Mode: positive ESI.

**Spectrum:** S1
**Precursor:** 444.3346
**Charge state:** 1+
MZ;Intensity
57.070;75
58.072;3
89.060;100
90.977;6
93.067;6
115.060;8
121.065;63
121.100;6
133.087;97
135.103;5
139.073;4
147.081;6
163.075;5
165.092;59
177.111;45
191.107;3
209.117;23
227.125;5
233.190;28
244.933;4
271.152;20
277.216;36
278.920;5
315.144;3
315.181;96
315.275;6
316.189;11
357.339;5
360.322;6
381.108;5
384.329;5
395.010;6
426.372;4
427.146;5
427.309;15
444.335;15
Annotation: [M+NH4]+ of C24H42O6, probably CC(C)(C)CC(C)(C)c1ccc(OCCOCCOCCOCCOCCO)cc1. Eluted at 16.5 min.
Peaks: 57.070 = C4H9+ | 121.065 = C8H9O+ | 135.103 = C6H15O3+ | 147.081 = C10H11O+ | 163.075 = C10H11O2+ | 165.092 = C10H13O2+ | 209.117 = C12H17O3+ | 233.190 = C16H25O+ | 315.181 = C16H27O6+ | 444.335 = C24H46NO6+ precursor
Possible structures for C24H42O6 [M+NH4]+ (probability): CC(C)(C)CC(C)(C)c1ccc(OCCOCCOCCOCCOCCO)cc1 (76%) | none of these (24%)

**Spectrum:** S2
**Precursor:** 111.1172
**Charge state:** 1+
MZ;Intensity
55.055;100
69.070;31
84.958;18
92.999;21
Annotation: The ion is C8H15+. This scan alone may not settle the call. Eluted at 16.4 min.
Peaks: 55.055 = C4H7+ | 69.070 = C5H9+

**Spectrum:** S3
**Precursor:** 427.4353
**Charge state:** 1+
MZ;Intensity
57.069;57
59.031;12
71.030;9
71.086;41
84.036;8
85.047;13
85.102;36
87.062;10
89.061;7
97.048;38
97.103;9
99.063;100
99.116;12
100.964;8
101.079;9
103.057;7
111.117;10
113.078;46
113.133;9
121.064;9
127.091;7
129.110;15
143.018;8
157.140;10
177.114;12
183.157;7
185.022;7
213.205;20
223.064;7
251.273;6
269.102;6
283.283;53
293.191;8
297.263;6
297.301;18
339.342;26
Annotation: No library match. Formula: undetermined. Eluted at 16.5 min.

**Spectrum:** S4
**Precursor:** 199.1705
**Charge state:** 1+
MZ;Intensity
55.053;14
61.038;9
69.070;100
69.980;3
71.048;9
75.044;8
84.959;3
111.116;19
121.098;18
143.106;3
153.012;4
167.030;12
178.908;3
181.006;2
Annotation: Ion C12H23O2+, likely [M+H]+ of C12H22O2; structure open. This scan alone may not settle the call. Eluted at 16.4 min.
Peaks: 55.053 = C4H7+ | 69.070 = C5H9+ | 71.048 = C4H7O+ | 75.044 = C3H7O2+ | 111.116 = C8H15+

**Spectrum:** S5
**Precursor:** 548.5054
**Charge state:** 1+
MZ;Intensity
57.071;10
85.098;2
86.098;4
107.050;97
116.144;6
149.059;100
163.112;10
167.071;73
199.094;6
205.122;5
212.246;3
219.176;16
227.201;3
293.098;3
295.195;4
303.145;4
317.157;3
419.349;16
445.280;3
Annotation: Tentatively Irganox 1076, CCCCCCCCCCCCCCCCCCOC(=O)CCc1cc(C(C)(C)C)c(O)c(C(C)(C)C)c1 or a related isomer (C35H62O3, [M+NH4]+). Likely class: Fatty Acyls. This scan alone may not settle the call. Eluted at 16.8 min.
Peaks: 107.050 = C7H7O+ | 149.059 = C9H9O2+ | 163.112 = C11H15O+ | 167.071 = C9H11O3+ | 205.122 = C13H17O2+
Possible structures for C35H62O3 [M+NH4]+ (probability): Irganox 1076, CCCCCCCCCCCCCCCCCCOC(=O)CCc1cc(C(C)(C)C)c(O)c(C(C)(C)C)c1 (65%) | octadecyl 3-(2,3-ditert-butyl-4-hydroxyphenyl)propanoate, CCCCCCCCCCCCCCCCCCOC(=O)CCc1ccc(O)c(C(C)(C)C)c1C(C)(C)C (4%) | none of these (31%)

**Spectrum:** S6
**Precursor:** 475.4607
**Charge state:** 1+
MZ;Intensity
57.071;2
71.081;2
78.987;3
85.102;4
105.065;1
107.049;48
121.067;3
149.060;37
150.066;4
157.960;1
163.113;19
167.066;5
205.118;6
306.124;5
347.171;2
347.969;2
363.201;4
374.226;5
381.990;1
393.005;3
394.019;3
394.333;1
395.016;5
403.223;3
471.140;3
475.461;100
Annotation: Tentative composition C29H60N2NaO+. Another ion of the same compound would help confirm this. Eluted at 16.6 min.

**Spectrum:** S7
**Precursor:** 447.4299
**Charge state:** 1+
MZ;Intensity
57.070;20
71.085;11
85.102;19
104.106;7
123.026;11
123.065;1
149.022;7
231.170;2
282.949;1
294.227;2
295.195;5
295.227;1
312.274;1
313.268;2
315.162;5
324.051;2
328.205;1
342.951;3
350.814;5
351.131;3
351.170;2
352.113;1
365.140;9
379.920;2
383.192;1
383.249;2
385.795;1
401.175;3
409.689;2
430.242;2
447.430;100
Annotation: The ion is C27H56N2NaO+. Another ion of the same compound would help confirm this. Eluted at 16.7 min.

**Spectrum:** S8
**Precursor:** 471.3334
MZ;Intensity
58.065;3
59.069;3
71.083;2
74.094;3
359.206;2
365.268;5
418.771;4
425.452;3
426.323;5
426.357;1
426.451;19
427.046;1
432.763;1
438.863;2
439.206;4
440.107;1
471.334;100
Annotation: The ion is C26H47O7+. This scan alone may not settle the call. Eluted at 16.6 min.

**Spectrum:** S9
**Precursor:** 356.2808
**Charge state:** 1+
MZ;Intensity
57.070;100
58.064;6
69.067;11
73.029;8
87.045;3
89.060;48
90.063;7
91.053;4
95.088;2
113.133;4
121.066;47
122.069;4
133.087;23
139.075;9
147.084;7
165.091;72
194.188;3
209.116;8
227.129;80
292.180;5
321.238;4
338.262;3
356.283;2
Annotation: [M+NH4]+ of C20H34O4, probably CC(C)(C)CC(C)(C)c1ccc(OCCOCCOCCO)cc1. Likely class: Benzene and substituted derivatives. Eluted at 16.4 min.
Peaks: 57.070 = C4H9+ | 73.029 = C3H5O2+ | 113.133 = C8H17+ | 121.066 = C8H9O+ | 139.075 = C8H11O2+ | 165.091 = C10H13O2+ | 227.129 = C12H19O4+ | 356.283 = C20H38NO4+ precursor
Possible structures for C20H34O4 [M+NH4]+ (probability): CC(C)(C)CC(C)(C)c1ccc(OCCOCCOCCO)cc1 (71%) | none of these (29%)

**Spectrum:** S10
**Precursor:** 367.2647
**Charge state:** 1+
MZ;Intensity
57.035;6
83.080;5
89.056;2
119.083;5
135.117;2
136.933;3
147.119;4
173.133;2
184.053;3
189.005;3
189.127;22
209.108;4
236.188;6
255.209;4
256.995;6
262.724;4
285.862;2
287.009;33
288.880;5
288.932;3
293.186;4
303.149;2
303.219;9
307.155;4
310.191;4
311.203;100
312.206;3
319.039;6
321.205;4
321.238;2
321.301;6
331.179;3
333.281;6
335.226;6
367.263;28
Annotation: Tentative composition C25H35O2+. This scan alone may not settle the call. Eluted at 16.4 min.

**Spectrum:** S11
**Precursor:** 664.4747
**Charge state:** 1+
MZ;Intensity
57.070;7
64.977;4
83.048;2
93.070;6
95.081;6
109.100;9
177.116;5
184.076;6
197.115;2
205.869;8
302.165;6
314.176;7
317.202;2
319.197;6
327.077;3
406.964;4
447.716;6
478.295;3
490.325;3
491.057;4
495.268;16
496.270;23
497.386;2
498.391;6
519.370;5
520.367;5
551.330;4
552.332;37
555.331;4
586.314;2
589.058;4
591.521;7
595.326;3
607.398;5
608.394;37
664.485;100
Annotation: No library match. Formula: undetermined. Eluted at 16.3 min.

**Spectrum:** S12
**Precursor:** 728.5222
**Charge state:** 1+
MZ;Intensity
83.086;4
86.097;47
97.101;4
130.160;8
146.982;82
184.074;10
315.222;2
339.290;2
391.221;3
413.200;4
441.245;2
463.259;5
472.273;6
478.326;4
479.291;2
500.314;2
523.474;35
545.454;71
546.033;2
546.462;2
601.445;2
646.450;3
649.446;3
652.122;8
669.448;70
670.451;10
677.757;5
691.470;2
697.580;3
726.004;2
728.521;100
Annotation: Ion C38H76NNaO8P+, likely [M+Na]+ of C38H76NO8P; structure open. Eluted at 16.5 min.
Peaks: 83.086 = C6H11+ | 86.097 = C5H12N+ | 97.101 = C7H13+ | 130.160 = C8H20N+ | 146.982 = C2H5NaO4P+ | 478.326 = C22H50NNaO6P+ | 523.474 = C33H63O4+ | 545.454 = C33H62NaO4+ | 669.448 = C35H67NaO8P+ | 728.521 = C38H76NNaO8P+ precursor

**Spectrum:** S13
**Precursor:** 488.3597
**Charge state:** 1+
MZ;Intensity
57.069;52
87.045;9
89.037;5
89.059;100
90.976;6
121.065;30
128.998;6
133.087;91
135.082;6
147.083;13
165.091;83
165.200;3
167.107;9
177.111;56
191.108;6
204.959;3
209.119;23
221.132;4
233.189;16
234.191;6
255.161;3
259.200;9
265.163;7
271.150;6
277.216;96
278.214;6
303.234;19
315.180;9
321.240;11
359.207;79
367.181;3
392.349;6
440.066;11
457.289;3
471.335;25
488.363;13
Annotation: [M+NH4]+ of C26H46O7, probably CC(C)(C)CC(C)(C)c1ccc(OCCOCCOCCOCCOCCOCCO)cc1. Eluted at 16.5 min.
Peaks: 57.069 = C4H9+ | 87.045 = C4H7O2+ | 121.065 = C8H9O+ | 165.091 = C10H13O2+ | 167.107 = C10H15O2+ | 221.132 = C17H17+ | 315.180 = C16H27O6+ | 359.207 = C18H31O7+ | 488.363 = C26H50NO7+ precursor
Possible structures for C26H46O7 [M+NH4]+ (probability): CC(C)(C)CC(C)(C)c1ccc(OCCOCCOCCOCCOCCOCCO)cc1 (77%) | none of these (23%)

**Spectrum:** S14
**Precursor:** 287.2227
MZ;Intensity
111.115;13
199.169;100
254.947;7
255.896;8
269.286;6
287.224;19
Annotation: Tentative composition C16H31O4+. Another ion of the same compound would help confirm this. Eluted at 16.4 min.
Peaks: 199.169 = C12H23O2+ | 287.224 = C16H31O4+ precursor

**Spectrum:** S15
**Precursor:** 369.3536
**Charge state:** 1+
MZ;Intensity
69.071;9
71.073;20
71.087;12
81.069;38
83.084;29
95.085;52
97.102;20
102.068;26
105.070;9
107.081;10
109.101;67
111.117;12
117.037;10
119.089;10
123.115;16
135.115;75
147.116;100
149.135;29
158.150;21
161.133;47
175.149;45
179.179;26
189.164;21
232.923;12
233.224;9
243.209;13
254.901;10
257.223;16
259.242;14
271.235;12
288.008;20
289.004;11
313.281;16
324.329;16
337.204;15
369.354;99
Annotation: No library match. Formula: undetermined. Eluted at 16.6 min.

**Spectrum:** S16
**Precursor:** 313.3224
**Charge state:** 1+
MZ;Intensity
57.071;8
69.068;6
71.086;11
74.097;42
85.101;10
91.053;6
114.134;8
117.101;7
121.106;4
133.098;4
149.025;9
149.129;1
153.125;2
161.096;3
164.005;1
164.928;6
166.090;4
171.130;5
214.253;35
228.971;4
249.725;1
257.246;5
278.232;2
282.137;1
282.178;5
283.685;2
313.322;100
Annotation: Tentative composition C19H41N2O+. The call may need more than this one scan. Eluted at 16.4 min.
Peaks: 57.071 = C4H9+ | 71.086 = C5H11+ | 74.097 = C4H12N+ | 85.101 = C6H13+ | 214.253 = C14H32N+ | 313.322 = C19H41N2O+ precursor
Possible structures for C19H40N2O [M+H]+ (probability): 1-decyl-3-octylurea, CCCCCCCCCCNC(=O)NCCCCCCCC (32%) | none of these (68%)

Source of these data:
Species: Mus musculus
Acquired on: 6545 Q-TOF LC/MS
Run details: latitude and longitude as deposited: 40.00 N, 83.02 W; health: ARDS; extract: chloroform-methanol-water (1:3:1); material: bronchoalveolar lavage fluid; treatment: ARDS, engineered EVs (IL4)
Project: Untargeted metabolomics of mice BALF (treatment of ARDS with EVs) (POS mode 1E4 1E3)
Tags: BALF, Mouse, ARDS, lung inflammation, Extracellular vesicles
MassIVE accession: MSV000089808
